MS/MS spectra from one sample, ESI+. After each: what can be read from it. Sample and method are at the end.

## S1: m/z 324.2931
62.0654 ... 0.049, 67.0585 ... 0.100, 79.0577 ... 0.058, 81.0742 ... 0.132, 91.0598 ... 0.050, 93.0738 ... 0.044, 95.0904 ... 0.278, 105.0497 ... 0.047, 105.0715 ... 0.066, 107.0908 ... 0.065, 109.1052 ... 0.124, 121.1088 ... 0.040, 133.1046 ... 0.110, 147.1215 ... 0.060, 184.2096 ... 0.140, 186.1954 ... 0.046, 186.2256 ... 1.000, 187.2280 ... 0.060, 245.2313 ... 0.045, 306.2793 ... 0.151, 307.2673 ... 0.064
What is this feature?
Composition C20H38NO2+; not identified further. Some main peaks are unassigned, so the spectrum may be mixed. RT 7.4 min.

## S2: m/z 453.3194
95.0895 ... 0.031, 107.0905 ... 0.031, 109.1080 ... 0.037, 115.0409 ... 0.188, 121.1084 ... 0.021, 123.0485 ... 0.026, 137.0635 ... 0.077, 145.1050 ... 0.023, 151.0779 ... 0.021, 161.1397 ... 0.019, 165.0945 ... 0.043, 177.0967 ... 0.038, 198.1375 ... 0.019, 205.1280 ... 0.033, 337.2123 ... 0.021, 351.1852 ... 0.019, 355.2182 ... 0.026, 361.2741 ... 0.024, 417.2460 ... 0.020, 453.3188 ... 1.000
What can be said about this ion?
Composition C24H46NaO6+; not identified further. A better scan would help confirm this. RT 6.9 min.

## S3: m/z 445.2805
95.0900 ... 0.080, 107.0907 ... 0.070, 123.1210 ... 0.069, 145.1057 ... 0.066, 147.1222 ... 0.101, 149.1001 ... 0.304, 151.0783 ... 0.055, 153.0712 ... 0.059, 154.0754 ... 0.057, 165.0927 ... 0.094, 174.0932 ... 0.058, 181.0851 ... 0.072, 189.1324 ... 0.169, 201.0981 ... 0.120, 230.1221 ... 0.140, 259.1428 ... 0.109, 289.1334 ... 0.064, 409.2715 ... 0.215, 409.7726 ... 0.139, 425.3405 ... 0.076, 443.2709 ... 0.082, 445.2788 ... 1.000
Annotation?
No confident formula. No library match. RT 6.8 min.

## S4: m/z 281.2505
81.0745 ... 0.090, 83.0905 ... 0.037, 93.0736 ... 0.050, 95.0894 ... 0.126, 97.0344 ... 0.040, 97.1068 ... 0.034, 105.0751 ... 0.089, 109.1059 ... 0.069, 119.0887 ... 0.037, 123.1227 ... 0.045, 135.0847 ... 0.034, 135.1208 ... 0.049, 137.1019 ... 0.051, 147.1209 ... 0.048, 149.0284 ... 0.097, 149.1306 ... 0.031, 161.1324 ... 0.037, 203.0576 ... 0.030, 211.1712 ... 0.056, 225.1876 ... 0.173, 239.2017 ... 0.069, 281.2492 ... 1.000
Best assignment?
Tentative composition C18H33O2+. RT 7.1 min.

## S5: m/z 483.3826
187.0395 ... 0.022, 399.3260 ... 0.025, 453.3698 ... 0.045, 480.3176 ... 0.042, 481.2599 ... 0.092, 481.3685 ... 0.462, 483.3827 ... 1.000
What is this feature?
Tentative composition C30H52NaO3+. A better scan would help confirm this. RT 8.1 min.

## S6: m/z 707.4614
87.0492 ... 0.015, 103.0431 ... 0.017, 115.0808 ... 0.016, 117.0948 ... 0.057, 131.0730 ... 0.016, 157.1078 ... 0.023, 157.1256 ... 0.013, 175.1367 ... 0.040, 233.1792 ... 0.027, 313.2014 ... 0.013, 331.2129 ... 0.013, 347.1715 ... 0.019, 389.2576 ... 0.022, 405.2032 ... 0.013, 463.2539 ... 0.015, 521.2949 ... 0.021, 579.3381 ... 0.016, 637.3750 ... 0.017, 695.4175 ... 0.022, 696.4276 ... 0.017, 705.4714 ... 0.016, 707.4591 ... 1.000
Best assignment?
Tentative composition C34H68NaO13+. A better scan would help confirm this. RT 8.1 min.

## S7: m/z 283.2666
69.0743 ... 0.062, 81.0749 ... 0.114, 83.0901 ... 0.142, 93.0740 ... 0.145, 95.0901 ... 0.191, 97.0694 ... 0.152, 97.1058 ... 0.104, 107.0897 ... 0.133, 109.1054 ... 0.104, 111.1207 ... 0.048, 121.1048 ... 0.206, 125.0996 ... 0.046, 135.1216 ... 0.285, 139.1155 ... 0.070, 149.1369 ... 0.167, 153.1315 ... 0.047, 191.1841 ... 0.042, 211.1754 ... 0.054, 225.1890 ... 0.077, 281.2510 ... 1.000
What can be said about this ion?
Tentative composition C18H35O2+. Some main peaks are unassigned, so the spectrum may be mixed. RT 7.2 min.

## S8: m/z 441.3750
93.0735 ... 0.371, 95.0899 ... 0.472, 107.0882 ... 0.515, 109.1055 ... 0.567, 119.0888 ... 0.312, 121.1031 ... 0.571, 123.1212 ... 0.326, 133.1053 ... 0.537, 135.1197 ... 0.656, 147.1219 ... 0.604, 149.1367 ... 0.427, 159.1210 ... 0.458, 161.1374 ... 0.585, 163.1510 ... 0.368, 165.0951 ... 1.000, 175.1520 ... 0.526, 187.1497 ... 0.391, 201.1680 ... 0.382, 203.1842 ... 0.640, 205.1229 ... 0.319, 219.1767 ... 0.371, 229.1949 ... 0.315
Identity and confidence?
Composition C30H49O2+; not identified further. A better scan would help confirm this. Some main peaks are unassigned, so the spectrum may be mixed. RT 7.6 min.

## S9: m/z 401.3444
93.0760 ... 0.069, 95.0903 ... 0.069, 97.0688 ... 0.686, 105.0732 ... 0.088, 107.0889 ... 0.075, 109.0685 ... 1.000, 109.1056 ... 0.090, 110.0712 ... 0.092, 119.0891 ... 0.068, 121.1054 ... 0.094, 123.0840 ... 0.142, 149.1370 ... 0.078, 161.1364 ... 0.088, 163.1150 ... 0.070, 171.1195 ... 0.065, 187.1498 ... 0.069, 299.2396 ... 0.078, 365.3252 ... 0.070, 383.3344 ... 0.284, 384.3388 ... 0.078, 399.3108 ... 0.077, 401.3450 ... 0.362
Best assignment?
C27H45O2+; most likely C27H44O2 as [M+H]+. No structure assigned. Some main peaks are unassigned, so the spectrum may be mixed. RT 8.1 min.

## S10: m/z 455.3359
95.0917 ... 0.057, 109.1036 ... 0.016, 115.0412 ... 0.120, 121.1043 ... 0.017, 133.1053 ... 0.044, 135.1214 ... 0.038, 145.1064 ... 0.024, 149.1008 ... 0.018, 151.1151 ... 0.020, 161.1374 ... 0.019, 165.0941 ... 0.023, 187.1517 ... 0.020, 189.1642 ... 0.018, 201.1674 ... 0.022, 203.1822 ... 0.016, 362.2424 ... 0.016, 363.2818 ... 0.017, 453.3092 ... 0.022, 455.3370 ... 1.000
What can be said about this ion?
Tentative composition C24H48NaO6+. A better scan would help confirm this. RT 7.3 min.

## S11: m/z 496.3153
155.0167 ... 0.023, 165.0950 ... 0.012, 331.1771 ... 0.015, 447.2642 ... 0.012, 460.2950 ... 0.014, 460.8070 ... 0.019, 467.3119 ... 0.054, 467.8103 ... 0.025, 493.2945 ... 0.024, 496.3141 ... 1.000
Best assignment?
Tentative composition C24H48O8P+. What was isolated is the M+1 isotope of that ion. RT 7.2 min.

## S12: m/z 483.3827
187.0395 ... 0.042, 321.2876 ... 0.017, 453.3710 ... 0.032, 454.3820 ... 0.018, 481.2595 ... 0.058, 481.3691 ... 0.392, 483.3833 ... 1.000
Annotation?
Tentative composition C30H52NaO3+. A better scan would help confirm this. RT 8.1 min.

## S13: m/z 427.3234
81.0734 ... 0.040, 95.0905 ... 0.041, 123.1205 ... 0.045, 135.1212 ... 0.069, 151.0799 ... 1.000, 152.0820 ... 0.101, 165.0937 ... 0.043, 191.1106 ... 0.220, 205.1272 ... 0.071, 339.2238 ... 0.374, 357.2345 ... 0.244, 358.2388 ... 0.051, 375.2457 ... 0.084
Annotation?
C28H43O3+; most likely C28H42O3 as [M+H]+. No structure assigned. Some main peaks are unassigned, so the spectrum may be mixed. RT 7.2 min.

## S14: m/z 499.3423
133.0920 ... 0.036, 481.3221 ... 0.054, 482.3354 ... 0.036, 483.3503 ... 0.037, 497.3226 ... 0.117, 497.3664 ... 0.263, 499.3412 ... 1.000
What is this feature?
C29H48NaO5+; most likely C29H48O5 as [M+Na]+. No structure assigned. RT 8.1 min.

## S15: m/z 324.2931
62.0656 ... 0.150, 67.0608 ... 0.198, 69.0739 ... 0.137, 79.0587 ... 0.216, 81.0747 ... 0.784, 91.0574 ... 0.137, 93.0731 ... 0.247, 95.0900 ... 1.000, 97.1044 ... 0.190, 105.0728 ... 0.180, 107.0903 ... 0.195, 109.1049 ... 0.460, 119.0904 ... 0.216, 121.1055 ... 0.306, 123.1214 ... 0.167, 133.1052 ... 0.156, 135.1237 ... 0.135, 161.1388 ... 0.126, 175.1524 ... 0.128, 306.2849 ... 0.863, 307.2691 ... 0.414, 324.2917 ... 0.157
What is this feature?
Tentative composition C20H38NO2+. A better scan would help confirm this. Some main peaks are unassigned, so the spectrum may be mixed. RT 7.2 min.

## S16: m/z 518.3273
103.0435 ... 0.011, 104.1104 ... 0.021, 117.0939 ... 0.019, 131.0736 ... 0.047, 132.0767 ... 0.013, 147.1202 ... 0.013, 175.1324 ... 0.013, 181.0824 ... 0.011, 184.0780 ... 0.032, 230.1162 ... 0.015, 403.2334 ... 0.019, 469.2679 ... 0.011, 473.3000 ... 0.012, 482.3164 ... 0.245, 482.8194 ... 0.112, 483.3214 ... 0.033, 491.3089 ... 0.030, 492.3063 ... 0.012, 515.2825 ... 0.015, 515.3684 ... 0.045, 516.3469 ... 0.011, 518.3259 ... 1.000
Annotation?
Tentative composition C26H49NO7P+. A better scan would help confirm this. RT 7.0 min.

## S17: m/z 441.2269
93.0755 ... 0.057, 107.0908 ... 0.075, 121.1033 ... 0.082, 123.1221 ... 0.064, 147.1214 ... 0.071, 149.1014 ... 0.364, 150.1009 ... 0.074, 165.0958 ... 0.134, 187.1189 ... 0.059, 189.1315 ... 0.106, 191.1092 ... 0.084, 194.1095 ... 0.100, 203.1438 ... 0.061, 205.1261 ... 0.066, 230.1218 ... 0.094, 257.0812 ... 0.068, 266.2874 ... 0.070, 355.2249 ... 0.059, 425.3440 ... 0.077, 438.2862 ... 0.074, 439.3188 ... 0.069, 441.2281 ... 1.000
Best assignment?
Tentative composition C24H34NaO6+. A better scan would help confirm this. RT 6.9 min.

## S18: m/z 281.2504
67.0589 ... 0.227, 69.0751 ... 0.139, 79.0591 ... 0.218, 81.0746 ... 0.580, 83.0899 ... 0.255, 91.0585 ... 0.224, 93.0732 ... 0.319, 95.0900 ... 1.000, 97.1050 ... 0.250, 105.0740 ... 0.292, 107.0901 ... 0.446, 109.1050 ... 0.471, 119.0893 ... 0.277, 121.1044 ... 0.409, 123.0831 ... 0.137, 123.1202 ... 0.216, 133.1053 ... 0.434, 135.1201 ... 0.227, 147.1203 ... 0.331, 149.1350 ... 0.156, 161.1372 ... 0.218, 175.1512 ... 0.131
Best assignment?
No confident formula. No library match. RT 6.7 min.

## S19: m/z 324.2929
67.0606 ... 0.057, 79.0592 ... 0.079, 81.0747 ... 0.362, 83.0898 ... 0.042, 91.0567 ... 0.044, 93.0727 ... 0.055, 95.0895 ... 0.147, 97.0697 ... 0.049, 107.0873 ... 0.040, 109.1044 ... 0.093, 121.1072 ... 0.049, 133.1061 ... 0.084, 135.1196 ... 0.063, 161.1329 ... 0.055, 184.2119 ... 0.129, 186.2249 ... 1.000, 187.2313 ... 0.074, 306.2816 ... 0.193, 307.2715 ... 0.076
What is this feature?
Composition C20H38NO2+; not identified further. Some main peaks are unassigned, so the spectrum may be mixed. RT 7.4 min.

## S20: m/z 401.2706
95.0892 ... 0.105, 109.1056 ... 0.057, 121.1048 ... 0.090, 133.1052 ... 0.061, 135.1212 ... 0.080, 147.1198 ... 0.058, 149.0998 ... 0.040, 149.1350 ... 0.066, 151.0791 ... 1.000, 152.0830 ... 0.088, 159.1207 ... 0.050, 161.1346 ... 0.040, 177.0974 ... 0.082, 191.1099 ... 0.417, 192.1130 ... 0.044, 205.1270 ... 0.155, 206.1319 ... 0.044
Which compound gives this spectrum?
Tentative composition C25H37O4+. Some main peaks are unassigned, so the spectrum may be mixed. RT 7.1 min.

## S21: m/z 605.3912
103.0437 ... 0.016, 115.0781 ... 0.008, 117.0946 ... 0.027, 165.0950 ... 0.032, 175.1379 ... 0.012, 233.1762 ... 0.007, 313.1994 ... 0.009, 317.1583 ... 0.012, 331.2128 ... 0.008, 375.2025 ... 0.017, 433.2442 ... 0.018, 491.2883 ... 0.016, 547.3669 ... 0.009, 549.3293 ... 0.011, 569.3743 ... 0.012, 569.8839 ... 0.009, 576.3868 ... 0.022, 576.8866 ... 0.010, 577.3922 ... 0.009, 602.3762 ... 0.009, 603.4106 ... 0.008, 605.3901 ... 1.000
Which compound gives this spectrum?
Mass differences fit 2 H2O to 569.3743, C4H8 to 549.3293. No confident formula. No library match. RT 7.8 min.

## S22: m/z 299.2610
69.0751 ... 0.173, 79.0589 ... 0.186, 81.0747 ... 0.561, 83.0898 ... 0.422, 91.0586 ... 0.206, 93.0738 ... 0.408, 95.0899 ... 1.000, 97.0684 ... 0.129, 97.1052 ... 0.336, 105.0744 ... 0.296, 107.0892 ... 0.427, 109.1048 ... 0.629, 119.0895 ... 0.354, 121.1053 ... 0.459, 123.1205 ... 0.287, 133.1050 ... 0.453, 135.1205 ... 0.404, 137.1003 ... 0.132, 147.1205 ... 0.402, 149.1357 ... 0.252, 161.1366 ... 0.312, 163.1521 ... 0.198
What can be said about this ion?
Tentative composition C18H35O3+. A better scan would help confirm this. Some main peaks are unassigned, so the spectrum may be mixed. RT 6.8 min.

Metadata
Species: Mus musculus
Instrument: impact
Preparation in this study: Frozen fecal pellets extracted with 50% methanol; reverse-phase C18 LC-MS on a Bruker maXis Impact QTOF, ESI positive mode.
Treatment: Trypanosoma cruzi infection (CL+Luc)
Extract: 50% methanol
Time: day 28 post-infection
Latitude and longitude as deposited: 32.84 N, 117.26 W
Health: Chagas disease (infected)
Infection phase: post
Method: LC-MS C18 positive ESI, maXis Impact
Material: feces
